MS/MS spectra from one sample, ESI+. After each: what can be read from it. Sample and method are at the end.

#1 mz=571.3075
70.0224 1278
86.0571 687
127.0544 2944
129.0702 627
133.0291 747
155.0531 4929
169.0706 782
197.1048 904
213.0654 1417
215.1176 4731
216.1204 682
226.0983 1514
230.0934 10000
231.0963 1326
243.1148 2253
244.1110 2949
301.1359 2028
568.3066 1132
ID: Low-mass fragments fit 127.0544 C10H7+. Formula: undetermined. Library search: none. Eluted at 2.2 min.

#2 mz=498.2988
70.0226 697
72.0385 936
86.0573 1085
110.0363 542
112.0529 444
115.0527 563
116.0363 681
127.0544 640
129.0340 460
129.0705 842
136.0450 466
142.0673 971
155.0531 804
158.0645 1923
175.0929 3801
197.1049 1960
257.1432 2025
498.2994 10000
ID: Low-mass fragments fit 127.0544 C10H7+. Formula: undetermined. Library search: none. Eluted at 2.2 min.

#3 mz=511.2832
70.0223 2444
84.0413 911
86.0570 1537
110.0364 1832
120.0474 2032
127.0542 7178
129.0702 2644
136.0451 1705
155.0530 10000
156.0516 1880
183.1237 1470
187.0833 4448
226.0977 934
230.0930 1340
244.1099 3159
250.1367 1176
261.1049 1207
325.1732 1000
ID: Low-mass fragments fit 127.0542 C10H7+. Formula: undetermined. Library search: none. Eluted at 2.3 min.

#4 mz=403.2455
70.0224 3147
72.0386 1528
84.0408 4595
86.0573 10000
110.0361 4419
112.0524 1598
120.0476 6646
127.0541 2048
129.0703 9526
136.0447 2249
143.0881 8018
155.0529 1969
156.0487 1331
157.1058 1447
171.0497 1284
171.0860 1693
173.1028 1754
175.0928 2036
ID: Low-mass fragments fit 173.1028 C6H13N4O2+, 127.0541 C10H7+. Formula: undetermined. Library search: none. Eluted at 2.4 min.

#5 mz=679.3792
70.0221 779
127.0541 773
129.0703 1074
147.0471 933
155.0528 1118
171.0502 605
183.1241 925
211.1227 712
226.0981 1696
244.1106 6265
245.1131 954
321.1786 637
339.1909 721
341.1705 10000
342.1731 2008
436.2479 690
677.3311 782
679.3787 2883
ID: Low-mass fragments fit 127.0541 C10H7+. Formula: undetermined. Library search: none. Eluted at 2.5 min.

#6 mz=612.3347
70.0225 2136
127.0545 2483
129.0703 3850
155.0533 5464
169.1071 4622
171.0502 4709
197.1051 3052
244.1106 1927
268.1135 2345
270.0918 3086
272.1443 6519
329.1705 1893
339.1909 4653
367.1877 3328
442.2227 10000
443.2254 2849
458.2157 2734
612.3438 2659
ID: Low-mass fragments fit 127.0545 C10H7+. Formula: undetermined. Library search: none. Eluted at 2.5 min.

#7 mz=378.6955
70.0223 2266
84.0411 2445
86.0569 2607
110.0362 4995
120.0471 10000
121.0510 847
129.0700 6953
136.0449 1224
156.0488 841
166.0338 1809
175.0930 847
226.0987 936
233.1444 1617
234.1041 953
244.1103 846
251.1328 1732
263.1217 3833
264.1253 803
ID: Formula: undetermined. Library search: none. Eluted at 2.5 min.

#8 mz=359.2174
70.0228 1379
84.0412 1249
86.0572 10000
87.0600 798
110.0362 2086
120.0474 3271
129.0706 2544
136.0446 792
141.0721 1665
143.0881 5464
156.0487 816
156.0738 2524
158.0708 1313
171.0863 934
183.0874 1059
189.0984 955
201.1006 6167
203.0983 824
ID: Low-mass fragments fit 158.0708 C9H8N3+. Formula: undetermined. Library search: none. Eluted at 2.7 min.

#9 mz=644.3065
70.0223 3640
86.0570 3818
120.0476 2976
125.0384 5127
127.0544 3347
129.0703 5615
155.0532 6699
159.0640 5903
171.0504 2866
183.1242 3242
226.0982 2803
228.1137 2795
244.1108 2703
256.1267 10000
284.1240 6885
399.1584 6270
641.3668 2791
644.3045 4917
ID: Low-mass fragments fit 127.0544 C10H7+. Formula: undetermined. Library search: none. Eluted at 2.7 min.

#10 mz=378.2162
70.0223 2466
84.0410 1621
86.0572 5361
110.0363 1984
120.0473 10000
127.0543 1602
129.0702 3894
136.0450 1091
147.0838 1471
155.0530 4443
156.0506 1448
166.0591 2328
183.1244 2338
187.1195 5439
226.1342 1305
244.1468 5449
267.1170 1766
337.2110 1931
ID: Low-mass fragments fit 127.0543 C10H7+. Formula: undetermined. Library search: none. Eluted at 2.7 min.

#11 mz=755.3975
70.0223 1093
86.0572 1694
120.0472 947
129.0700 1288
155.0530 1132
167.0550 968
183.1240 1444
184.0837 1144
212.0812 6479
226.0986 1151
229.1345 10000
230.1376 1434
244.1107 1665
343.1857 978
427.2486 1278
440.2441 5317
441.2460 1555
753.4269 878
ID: Formula: undetermined. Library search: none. Eluted at 2.9 min.

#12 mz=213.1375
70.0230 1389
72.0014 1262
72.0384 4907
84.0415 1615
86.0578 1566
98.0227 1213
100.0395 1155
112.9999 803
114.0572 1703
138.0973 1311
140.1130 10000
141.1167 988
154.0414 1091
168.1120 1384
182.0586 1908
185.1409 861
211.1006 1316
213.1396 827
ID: Formula: undetermined. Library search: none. Eluted at 3.0 min.

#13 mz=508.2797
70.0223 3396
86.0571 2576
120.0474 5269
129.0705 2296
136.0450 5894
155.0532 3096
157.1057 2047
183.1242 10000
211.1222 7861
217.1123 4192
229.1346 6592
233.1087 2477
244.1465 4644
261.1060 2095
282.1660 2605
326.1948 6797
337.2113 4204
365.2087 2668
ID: Formula: undetermined. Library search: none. Eluted at 3.0 min.

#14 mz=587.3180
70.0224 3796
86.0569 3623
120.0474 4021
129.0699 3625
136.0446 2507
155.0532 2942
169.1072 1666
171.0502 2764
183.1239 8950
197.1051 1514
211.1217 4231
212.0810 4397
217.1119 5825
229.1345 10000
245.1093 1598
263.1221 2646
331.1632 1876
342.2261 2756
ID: Formula: undetermined. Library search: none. Eluted at 3.1 min.

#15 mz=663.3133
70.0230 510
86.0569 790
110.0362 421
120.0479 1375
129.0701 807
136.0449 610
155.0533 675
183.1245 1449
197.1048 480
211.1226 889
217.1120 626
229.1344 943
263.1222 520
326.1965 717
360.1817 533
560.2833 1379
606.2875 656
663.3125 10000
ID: Formula: undetermined. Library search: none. Eluted at 3.2 min.

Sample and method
Sample origin: Paenibacillus
Instrument: impact HD
Preparation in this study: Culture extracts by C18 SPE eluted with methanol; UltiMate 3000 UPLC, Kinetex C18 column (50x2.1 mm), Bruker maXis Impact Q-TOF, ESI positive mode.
Treatment: coffee extract
Time: 96 h
Material: bacterial culture extract
Medium: Nutrient Broth
Dataset: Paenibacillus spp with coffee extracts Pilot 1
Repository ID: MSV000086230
